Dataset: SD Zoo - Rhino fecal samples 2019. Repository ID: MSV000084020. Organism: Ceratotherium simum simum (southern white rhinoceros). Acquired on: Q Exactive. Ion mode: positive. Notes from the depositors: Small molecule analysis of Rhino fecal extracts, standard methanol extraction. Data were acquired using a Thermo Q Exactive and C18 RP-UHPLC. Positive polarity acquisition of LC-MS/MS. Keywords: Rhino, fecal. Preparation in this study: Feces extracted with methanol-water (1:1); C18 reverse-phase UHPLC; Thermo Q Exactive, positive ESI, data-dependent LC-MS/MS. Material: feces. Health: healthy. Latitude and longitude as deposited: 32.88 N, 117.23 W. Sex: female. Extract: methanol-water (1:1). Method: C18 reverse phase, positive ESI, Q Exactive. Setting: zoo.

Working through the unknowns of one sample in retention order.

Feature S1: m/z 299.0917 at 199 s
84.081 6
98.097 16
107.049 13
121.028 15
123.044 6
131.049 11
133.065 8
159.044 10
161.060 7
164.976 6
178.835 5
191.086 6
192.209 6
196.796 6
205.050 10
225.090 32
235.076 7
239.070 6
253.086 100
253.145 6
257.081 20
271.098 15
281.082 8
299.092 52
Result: Ion C17H15O5+, likely [M+H]+ of C17H14O5; structure open. Confidence 0.78.
Peak assignments: 107.049: C7H7O+ loss of C10H8O4 | 121.028: C7H5O2+ loss of C10H10O3 | 123.044: C7H7O2+ loss of C10H8O3 | 131.049: C9H7O+ loss of C8H8O4 | 133.065: C9H9O+ loss of C8H6O4 | 159.044: C10H7O2+ loss of C7H8O3 | 161.060: C10H9O2+ loss of C7H6O3 | 191.086: C15H11+ loss of C2H4O5 | 205.050: C11H9O4+ loss of C6H6O | 225.090: C15H13O2+ loss of C2H2O3 | 235.076: C16H11O2+ loss of CH2O2 + H2O | 239.070: C15H11O3+ loss of C2H4O2 | 253.086: C16H13O3+ loss of CH2O2 | 257.081: C15H13O4+ loss of C2H2O | 299.092: C17H15O5+ precursor
Structure candidates for C17H14O5 [M+H]+, most likely first: O=C1OC(Cc2ccc(O)cc2)C(c2ccc(O)cc2)=C1O (0.17) | Eutypoid D, O=C1OCC(Cc2ccc(O)cc2)=C1c1cc(O)cc(O)c1 (0.15) | 3,4-dihydroxy-2,5-bis(4-hydroxyphenyl)cyclopent-2-en-1-one, O=C1C(c2ccc(O)cc2)=C(O)C(O)C1c1ccc(O)cc1 (0.09) | Eutypoid C, O=C1OCC(Cc2ccc(O)c(O)c2)=C1c1ccc(O)cc1 (0.04) | not listed (0.55)

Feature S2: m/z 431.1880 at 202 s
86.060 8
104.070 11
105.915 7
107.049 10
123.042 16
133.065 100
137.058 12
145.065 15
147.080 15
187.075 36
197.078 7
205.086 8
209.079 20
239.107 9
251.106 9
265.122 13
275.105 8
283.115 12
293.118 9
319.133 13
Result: Low-mass fragments fit 147.080 C10H11O+, 107.049 C7H7O+, 104.070 C4H10NO2+, 86.060 C4H8NO+. No formula scored well. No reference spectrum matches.

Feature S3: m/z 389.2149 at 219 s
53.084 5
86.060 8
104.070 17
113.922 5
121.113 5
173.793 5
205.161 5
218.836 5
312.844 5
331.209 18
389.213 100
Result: The ion is C17H34NaO8+. This scan alone may not settle the call.

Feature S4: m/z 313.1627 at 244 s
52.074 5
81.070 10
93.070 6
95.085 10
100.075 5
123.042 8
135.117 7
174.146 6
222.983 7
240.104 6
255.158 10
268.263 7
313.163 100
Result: Best ion formula, uncertain: C14H26NaO6+. Another ion of the same compound would help confirm this. Confidence 0.57.
Peak assignments: 81.070: C6H9+ | 93.070: C7H9+ | 95.085: C7H11+ | 123.042: C5H8NaO2+ loss of C9H18O4 | 135.117: C10H15+ loss of C4H11NaO6 | 255.158: C12H24NaO4+ loss of C2H2O2 | 313.163: C14H26NaO6+ precursor

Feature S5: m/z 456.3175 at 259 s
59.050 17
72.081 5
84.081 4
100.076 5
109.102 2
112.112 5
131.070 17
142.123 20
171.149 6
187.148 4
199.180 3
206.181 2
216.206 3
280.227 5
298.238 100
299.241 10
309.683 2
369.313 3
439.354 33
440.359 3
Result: The ion is C21H46NO9+. This scan alone may not settle the call.

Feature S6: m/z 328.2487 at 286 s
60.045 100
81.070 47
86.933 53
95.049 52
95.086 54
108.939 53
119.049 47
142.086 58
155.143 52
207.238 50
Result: Best ion formula, uncertain: C18H34NO4+. Confidence 0.68.
Peak assignments: 60.045: C2H6NO+ | 81.070: C6H9+ | 95.049: C6H7O+ | 95.086: C7H11+ | 119.049: C8H7O+ | 142.086: C7H12NO2+ loss of C11H22O2 | 155.143: C10H19O+ loss of C8H15NO3

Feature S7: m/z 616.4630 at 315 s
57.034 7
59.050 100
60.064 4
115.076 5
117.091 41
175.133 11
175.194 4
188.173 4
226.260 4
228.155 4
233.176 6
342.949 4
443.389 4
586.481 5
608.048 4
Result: [M+NH4]+ of C30H62O11, probably PPG (10), CC(O)COC(C)COC(C)COC(C)COC(C)COC(C)COC(C)COC(C)COC(C)COC(C)CO. Likely class: Organooxygen compounds. Confidence 0.80.
Peak assignments: 57.034: C3H5O+ | 59.050: C3H7O+ | 115.076: C6H11O2+ | 117.091: C6H13O2+ | 175.133: C9H19O3+ | 233.176: C12H25O4+
Structure candidates for C30H62O11 [M+NH4]+, most likely first: PPG (10), CC(O)COC(C)COC(C)COC(C)COC(C)COC(C)COC(C)COC(C)COC(C)COC(C)CO (0.80) | CC(O)COC(C)COC(C)COC(C)COC(C)COCC(C)OCC(C)OCC(C)OCC(C)OCC(C)O (0.06) | not listed (0.14)

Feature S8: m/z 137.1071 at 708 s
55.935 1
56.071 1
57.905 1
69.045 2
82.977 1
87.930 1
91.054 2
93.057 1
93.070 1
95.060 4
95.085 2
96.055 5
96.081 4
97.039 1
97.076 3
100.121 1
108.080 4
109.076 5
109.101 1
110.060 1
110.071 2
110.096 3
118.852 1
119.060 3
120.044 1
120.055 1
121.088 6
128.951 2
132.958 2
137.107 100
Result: Best ion formula, uncertain: C8H13N2+. Confidence 0.57.
Peak assignments: 69.045: C3H5N2+ loss of C5H8 | 91.054: C7H7+ loss of CH6N2 | 93.057: C6H7N+• | 93.070: C7H9+ loss of CH4N2 | 95.060: C5H7N2+ loss of C3H6 | 95.085: C7H11+ loss of CH2N2 | 96.081: C6H10N+ loss of C2H3N | 97.076: C5H9N2+ loss of C3H4 | 108.080: C7H10N+ loss of CH3N | 109.076: C6H9N2+ loss of C2H4 | 110.096: C7H12N+ loss of HCN | 121.088: C8H11N+• | 137.107: C8H13N2+ precursor
